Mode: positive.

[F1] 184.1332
Weak (<10%): m/z 98.0967 [C6H12N+ (C4H6O2 lost)]; 110.0602 [C6H8NO+ (C4H10O lost)]; 113.9639; 124.0396; 124.0759 [C7H10NO+ (C3H8O lost)]; 124.1122 [C8H14N+ (C2H4O2 lost)]; 125.0594 [C7H9O2+ (C3H9N lost)]; 138.1278 [C9H16N+ (CH2O2 lost)]; 142.0502; 142.0863; 166.0628; 166.0862
Strong (30-70%): m/z 166.1227 [C10H16NO+ (H2O lost)]
Very strong (>70%): m/z 184.1333 [precursor]
-> Ion C10H18NO2+, likely [M+H]+ of C10H17NO2; structure open. Estimated probability 0.87. Retention time: 1.4 min.

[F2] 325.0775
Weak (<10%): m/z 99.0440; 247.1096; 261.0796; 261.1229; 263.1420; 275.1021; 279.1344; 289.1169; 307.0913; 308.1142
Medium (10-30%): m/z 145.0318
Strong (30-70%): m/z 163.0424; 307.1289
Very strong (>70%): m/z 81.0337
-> Likely calcium adduct ion: CaC12H19N3O3S+. Estimated probability 0.52. Retention time: 2.3 min.

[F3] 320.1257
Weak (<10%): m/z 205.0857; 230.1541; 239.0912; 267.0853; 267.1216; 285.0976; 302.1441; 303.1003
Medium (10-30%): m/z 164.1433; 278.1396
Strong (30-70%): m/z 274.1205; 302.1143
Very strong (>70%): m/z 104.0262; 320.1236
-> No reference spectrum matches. Candidate ion formulas, none certain: C18H19NNaO3+ (score 0.15, explains 69%). Losses from the precursor: H2O to 302.1143, CH2O2 to 274.1205. Small ions: 164.1433 C11H18N+. Retention time: 2.3 min.

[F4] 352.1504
Strong (30-70%): m/z 95.0605 [C5H7N2+]; 96.0444 [C5H6NO+]; 113.0711 [C5H9N2O+]; 137.0708 [C7H9N2O+]; 138.0547 [C7H8NO2+]; 167.0817 [C8H11N2O2+]; 196.1084 [C9H14N3O2+]; 335.1240 [C16H19N2O6+ (NH3 lost)]; 352.1456
Very strong (>70%): m/z 125.0711 [C6H9N2O+]; 155.0816 [C7H11N2O2+]; 160.0970 [C7H14NO3+]; 197.0923 [C9H13N2O3+]; 334.1377
-> The ion is C16H22N3O6+. Estimated probability 0.91. Retention time: 2.4 min.

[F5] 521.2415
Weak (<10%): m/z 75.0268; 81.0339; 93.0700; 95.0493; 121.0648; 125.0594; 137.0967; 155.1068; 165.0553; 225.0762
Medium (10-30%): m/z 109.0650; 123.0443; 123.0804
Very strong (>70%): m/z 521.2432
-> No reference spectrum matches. Candidate ion formulas, none certain: C24H41O10S+ (score 0.17, explains 96%). Small ions: 155.1068 C9H15O2+, 137.0967 C9H13O+, 125.0594 C7H9O2+, 123.0804 C8H11O+, 123.0443 C7H7O2+, 121.0648 C8H9O+, 109.0650 C7H9O+, 95.0493 C6H7O+, 93.0700 C7H9+, 81.0339 C5H5O+. Retention time: 2.5 min.

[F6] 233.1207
Weak (<10%): m/z 91.0543 [C7H7+]; 107.0857 [C8H11+]; 109.0649 [C7H9O+]; 111.0804 [C7H11O+]; 113.0598 [C6H9O2+]; 135.0809 [C9H11O+ (C2H10O2S lost)]
Medium (10-30%): m/z 81.0701 [C6H9+]; 93.0700 [C7H9+]; 95.0492 [C6H7O+]; 97.0649 [C6H9O+]; 115.0754 [C6H11O2+]; 143.0603; 215.0454
Very strong (>70%): m/z 233.1195 [precursor]
-> Best ion formula, uncertain: C11H21O3S+. Estimated probability 0.56. Retention time: 2.7 min.

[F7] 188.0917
Weak (<10%): m/z 82.0289 [C4H4NO+]; 100.0757 [C5H10NO+ (C3H4O3 lost)]; 102.0913 [C5H12NO+ (C3H2O3 lost)]
Medium (10-30%): m/z 86.0601 [C4H8NO+]; 96.0444 [C5H6NO+ (C3H8O3 lost)]; 100.0393 [C4H6NO2+ (C4H8O2 lost)]; 142.0500 [C6H8NO3+ (C2H6O lost)]; 170.0812 [C8H12NO3+ (H2O lost)]; 188.0917 [precursor]
Strong (30-70%): m/z 114.0550 [C5H8NO2+ (C3H6O2 lost)]; 142.0863 [C7H12NO2+ (CH2O2 lost)]; 156.0655 [C7H10NO3+ (CH4O lost)]
Very strong (>70%): m/z 128.0706 [C6H10NO2+ (C2H4O2 lost)]; 146.0812 [C6H12NO3+ (C2H2O lost)]
-> Ion C8H14NO4+, likely [M+H]+ of C8H13NO4; structure open. A better scan would help confirm this. Estimated probability 0.83. Retention time: 2.8 min.
Structure candidates for C8H13NO4 [M+H]+, most likely first: methyl (2S,4R)-1-acetyl-4-hydroxypyrrolidine-2-carboxylate, COC(=O)C1CC(O)CN1C(C)=O: 0.08; methyl (Z)-2-acetamido-4-methoxybut-2-enoate, COCC=C(NC(C)=O)C(=O)OC: 0.06; other: 0.86

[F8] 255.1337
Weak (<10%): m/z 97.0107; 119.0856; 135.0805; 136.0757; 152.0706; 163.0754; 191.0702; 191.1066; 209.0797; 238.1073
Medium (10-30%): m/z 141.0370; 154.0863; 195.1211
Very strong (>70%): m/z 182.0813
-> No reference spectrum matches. Candidate ion formulas, none certain: C12H19N2O4+ (score 0.70, explains 70%). The first would be C12H18N2O4 as [M+H]+. Assuming C12H19N2O4+: main product ions: 238.1073 C12H16NO4+, 191.0702 C11H11O3+, 182.0813 C9H12NO3+, 163.0754 C10H11O2+, 154.0863 C8H12NO2+, 152.0706 C8H10NO2+, 136.0757 C8H10NO+, 135.0805 C9H11O+, 119.0856 C9H11+. Retention time: 3.0 min.

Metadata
Source given for the study: environmental samples
Mass spectrometer: Q Exactive
Extract: solid phase extraction (PPL), methanol
Method: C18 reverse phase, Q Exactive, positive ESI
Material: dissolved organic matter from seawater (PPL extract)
Dataset: Lab ETNP 2017 and 2018
Keywords: DOM, marine metabolomes
